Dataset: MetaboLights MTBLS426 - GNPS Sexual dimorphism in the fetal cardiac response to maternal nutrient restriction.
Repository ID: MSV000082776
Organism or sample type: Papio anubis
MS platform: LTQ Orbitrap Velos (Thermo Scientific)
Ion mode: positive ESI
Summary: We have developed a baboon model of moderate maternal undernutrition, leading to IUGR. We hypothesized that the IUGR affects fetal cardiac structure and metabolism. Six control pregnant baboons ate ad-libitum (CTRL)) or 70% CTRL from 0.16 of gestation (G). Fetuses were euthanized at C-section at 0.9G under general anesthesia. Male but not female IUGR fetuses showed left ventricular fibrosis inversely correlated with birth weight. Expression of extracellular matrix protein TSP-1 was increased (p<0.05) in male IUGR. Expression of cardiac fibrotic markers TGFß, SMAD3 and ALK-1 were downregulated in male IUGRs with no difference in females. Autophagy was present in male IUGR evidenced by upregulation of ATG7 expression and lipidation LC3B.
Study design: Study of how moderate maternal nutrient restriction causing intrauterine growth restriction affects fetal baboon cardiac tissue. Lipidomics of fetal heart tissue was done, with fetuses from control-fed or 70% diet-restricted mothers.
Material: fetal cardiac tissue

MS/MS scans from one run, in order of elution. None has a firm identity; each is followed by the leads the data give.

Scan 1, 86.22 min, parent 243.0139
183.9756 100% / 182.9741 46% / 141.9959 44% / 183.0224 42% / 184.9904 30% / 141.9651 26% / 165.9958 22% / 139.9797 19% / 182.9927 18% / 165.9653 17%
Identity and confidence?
Likely inorganic or metal-containing ion.

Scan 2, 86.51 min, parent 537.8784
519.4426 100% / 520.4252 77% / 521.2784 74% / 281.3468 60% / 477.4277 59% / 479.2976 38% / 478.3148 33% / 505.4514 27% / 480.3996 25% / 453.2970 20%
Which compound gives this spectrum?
Likely inorganic or metal-containing ion. This scan alone may not settle the call.

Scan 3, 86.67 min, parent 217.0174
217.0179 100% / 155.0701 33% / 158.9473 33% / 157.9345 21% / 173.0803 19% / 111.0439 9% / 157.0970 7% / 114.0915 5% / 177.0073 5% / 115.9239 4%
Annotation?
By mass alone: 111.0439 C6H7O2+. No confident formula. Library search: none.

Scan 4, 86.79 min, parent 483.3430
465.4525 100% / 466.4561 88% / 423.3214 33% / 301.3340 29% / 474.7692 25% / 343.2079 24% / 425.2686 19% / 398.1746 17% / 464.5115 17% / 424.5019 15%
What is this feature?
Neutral losses: C2H4O2 to 423.3214. No confident formula. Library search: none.

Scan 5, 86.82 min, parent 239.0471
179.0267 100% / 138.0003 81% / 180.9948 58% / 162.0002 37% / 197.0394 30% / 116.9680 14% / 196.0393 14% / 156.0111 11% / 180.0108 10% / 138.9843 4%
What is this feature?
Neutral losses: C2H4O2 to 179.0267. Ranked ion formulas (unconfirmed): C10H11N2O3S+ 0.09. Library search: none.

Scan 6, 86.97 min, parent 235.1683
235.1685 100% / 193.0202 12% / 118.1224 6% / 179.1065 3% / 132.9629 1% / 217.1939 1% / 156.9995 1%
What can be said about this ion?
Ion formula probably C15H23O2+. This spectrum alone may not be enough to confirm it.

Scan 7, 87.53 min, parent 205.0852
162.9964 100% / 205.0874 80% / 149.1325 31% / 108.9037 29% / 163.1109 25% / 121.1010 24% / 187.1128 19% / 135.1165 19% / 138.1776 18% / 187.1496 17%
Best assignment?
By mass alone: 121.1010 C9H13+. No confident formula. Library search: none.

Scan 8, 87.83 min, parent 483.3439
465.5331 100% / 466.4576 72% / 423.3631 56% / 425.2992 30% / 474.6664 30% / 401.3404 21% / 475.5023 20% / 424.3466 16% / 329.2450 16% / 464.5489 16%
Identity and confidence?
Ion formula probably C29H48NaO4+. Another ion of the same compound would help confirm this.
